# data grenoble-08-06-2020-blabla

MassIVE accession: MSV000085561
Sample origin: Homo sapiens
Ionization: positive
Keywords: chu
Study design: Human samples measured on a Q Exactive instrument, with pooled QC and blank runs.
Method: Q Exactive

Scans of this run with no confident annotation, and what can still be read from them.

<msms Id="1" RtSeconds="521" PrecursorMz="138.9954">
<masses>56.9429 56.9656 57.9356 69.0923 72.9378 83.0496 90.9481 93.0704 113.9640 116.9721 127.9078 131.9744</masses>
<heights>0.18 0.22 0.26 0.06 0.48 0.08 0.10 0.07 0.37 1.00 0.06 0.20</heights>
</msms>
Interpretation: Reads as inorganic or metal-containing ion.

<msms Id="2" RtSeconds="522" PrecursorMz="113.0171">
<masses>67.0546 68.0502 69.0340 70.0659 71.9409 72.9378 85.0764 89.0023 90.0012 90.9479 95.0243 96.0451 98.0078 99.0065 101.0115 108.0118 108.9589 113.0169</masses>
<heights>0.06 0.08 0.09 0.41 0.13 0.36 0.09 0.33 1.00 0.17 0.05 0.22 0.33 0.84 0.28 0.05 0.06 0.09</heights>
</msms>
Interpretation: No formula scored well. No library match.

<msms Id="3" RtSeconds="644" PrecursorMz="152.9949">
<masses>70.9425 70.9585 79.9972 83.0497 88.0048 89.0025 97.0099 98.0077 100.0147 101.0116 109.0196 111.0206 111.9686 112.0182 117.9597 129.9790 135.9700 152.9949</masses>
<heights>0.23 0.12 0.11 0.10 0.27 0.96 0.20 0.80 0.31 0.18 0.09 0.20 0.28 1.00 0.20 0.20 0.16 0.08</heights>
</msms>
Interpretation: Neutral losses: NH3 to 135.9700. No formula scored well. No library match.

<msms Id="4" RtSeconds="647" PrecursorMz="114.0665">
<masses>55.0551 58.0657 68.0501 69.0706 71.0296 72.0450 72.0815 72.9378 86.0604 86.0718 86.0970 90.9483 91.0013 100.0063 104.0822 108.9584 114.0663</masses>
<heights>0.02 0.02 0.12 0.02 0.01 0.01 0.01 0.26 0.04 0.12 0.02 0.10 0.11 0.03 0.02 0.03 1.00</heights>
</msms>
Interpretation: Best ion formula, uncertain: C4H8N3O+. The call may need more than this one scan.

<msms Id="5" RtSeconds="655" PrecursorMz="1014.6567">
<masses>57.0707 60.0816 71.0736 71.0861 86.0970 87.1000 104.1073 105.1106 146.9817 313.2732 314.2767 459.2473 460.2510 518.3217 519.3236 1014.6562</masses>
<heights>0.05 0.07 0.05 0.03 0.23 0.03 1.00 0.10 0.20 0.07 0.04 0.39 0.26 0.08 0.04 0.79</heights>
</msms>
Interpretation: Composition C48H100N2NaO14P2+; not identified further. What was isolated is the M+1 isotope of that ion.

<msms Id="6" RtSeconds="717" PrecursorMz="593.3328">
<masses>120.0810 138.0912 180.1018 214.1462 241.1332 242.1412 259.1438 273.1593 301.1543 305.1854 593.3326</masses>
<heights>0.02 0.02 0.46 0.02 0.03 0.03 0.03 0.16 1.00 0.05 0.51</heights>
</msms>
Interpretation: Composition C33H45N4O6+; not identified further.

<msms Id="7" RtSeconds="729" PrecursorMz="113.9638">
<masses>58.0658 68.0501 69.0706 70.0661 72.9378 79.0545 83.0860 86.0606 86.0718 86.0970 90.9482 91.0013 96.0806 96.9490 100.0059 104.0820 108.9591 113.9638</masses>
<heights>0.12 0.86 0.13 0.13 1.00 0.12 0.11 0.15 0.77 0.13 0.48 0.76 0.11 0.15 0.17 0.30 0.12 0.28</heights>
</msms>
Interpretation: Probably not a sample metabolite as such: iron adduct ion, FeC2H4NO+.

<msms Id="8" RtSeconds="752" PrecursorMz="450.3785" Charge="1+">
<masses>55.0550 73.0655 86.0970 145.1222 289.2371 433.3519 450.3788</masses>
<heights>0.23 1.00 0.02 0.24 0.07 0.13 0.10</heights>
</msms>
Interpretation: Likely formula C24H48O6 ([M+NH4]+, ion C24H52NO6+).
Ranked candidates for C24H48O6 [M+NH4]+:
  0.48 1,6,11,16,21,26-hexaoxacyclotriacontane, C1CCOCCCCOCCCCOCCCCOCCCCOCCCCOC1
  0.52 other
Peak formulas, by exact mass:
  55.0550 C4H7+
  73.0655 C4H9O+
  145.1222 C8H17O2+
  450.3788 C24H52NO6+ precursor

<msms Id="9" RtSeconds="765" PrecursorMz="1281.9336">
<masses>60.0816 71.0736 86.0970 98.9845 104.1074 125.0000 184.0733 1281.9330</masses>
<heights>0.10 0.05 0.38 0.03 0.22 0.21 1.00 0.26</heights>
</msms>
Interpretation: Small ions: 104.1074 C5H14NO+, 86.0970 C5H12N+. No formula scored well. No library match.

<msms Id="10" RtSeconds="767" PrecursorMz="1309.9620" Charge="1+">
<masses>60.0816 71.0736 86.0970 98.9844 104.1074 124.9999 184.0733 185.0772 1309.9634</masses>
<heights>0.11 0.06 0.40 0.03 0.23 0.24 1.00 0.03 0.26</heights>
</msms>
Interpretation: Small ions: 104.1074 C5H14NO+, 86.0970 C5H12N+. No formula scored well. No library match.

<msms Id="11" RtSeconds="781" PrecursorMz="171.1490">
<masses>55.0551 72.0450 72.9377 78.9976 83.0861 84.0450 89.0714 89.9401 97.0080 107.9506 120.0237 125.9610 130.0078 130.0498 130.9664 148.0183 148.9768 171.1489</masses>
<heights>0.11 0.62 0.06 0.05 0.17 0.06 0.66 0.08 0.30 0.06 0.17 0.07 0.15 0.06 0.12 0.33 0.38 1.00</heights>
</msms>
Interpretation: Best ion formula, uncertain: C9H19N2O+. May be an in-source fragment.

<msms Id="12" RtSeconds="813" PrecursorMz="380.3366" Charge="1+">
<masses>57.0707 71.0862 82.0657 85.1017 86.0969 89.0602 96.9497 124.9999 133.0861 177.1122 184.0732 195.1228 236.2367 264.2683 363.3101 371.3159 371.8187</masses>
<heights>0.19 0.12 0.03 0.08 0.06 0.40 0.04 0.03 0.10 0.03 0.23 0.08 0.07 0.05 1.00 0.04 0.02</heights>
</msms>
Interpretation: Composition C20H46NO5+; not identified further.

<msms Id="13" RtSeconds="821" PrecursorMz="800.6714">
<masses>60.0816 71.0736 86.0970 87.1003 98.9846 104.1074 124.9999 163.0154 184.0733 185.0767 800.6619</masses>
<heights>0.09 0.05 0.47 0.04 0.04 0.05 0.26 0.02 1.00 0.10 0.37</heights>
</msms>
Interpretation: Lipid SM 41:2;O2 (C46H91N2O6P, [M+H]+); chains and positions are not fixed. What was isolated is the M+1 isotope of that ion.

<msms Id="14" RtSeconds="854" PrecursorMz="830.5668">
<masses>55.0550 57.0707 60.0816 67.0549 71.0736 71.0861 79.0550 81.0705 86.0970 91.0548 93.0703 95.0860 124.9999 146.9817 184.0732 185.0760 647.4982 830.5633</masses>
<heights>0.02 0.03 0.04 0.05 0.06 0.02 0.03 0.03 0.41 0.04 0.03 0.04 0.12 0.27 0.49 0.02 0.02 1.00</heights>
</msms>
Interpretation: Small ions: 95.0860 C7H11+, 93.0703 C7H9+, 91.0548 C7H7+, 86.0970 C5H12N+, 81.0705 C6H9+, 79.0550 C6H7+, 67.0549 C5H7+. No formula scored well. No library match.

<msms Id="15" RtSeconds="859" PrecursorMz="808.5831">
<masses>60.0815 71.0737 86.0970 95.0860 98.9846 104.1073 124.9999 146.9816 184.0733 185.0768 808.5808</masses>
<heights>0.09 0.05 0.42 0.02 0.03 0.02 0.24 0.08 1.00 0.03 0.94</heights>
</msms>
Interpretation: Best ion formula, uncertain: C44H84NNaO8P+.
Peak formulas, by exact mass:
  60.0815 C3H10N+
  86.0970 C5H12N+
  146.9816 C2H5NaO4P+
  808.5808 C44H84NNaO8P+ precursor

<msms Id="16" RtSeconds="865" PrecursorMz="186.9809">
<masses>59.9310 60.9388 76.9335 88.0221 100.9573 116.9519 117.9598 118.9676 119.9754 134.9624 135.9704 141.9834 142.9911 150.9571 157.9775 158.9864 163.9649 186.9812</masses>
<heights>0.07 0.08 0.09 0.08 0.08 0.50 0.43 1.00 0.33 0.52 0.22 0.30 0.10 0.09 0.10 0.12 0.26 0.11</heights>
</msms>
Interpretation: Reads as inorganic or metal-containing ion.

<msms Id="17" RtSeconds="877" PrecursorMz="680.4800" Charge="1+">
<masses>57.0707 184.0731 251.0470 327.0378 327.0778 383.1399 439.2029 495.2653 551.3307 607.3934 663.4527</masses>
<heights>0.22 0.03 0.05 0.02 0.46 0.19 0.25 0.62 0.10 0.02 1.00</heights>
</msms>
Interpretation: Best ion formula, uncertain: C42H67NO4P+.

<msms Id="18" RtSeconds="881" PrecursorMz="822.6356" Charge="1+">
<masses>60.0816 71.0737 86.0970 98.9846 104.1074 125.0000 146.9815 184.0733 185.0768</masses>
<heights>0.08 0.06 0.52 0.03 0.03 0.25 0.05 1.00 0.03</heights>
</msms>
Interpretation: Likely the lipid PC O-40:5 (C48H88NO7P, [M+H]+).
Peak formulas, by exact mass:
  60.0816 C3H10N+
  86.0970 C5H12N+
  125.0000 C2H6O4P+
  184.0733 C5H15NO4P+

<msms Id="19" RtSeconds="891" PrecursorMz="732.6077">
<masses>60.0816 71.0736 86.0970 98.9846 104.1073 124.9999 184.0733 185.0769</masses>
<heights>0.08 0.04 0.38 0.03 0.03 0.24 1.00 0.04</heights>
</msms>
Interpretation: Composition C41H84N2O6P+; not identified further. What was isolated is the M+1 isotope of that ion.

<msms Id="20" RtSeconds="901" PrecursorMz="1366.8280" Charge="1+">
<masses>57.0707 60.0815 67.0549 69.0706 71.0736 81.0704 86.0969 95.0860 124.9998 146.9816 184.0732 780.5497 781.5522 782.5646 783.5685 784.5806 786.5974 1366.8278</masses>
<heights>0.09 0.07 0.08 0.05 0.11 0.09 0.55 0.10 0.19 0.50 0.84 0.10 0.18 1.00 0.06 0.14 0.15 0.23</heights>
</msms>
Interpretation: Small ions: 95.0860 C7H11+, 86.0969 C5H12N+, 81.0704 C6H9+, 69.0706 C5H9+, 67.0549 C5H7+, 60.0815 C3H10N+. No formula scored well. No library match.

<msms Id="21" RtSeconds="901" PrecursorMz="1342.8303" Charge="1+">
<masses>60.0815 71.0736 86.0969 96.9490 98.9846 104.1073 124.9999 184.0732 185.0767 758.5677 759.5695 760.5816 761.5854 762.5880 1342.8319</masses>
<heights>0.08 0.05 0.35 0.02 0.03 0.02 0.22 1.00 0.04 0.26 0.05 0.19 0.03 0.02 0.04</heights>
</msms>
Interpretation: Small ions: 86.0969 C5H12N+, 60.0815 C3H10N+. No formula scored well. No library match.

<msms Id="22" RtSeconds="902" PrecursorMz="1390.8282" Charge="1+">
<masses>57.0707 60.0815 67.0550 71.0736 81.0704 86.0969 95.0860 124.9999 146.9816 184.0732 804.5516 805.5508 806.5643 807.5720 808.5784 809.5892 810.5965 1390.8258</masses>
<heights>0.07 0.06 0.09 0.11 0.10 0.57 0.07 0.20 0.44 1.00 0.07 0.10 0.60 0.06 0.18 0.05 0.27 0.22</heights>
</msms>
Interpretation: Small ions: 95.0860 C7H11+, 86.0969 C5H12N+, 81.0704 C6H9+, 67.0550 C5H7+. No formula scored well. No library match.

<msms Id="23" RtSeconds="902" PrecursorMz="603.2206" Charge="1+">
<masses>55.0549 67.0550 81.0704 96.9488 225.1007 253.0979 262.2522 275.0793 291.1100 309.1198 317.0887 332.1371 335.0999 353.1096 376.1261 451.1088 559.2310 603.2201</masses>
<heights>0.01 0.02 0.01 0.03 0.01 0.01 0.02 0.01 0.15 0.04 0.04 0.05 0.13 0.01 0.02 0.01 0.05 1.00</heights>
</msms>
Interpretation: Best ion formula, uncertain: C33H32N4NaO6+. Another ion of the same compound would help confirm this.
Peak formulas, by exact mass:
  55.0549 C4H7+
  67.0550 C5H7+
  81.0704 C6H9+
  225.1007 C12H14N2NaO+
  253.0979 C15H13N2O2+
  291.1100 C13H15N4O4+
  309.1198 C13H17N4O5+
  317.0887 C14H13N4O5+
  332.1371 C18H19N3NaO2+
  335.0999 C14H15N4O6+
  376.1261 C30H16+•
  603.2201 C33H32N4NaO6+ precursor

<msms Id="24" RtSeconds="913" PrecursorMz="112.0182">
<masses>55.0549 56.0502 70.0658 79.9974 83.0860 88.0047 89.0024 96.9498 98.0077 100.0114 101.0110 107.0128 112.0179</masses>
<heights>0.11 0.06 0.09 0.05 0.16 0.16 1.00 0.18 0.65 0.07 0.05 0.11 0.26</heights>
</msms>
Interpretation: No formula scored well. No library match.

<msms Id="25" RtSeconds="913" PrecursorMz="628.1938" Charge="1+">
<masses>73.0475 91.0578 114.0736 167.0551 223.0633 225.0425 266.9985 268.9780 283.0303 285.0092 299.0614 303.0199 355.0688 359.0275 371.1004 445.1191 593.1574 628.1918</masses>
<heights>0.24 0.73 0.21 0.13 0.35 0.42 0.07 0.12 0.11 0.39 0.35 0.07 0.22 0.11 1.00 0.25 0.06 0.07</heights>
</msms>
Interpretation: Reads as siloxane background ion.
